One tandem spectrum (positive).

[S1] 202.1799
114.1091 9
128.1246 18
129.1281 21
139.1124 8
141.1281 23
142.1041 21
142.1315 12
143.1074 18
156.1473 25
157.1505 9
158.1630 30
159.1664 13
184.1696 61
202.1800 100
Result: Best ion formula, uncertain: C11H24NO2+. Elutes at 6.8 min.

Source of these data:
Source given for the study: environmental samples
Mass spectrometer: Q Exactive
Study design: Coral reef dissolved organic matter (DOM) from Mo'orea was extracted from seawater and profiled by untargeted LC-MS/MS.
Method: Q Exactive LC-MS/MS, PPL extract
Setting: coral reef, Mo'orea
Material: seawater DOM (PPL extract)
Project: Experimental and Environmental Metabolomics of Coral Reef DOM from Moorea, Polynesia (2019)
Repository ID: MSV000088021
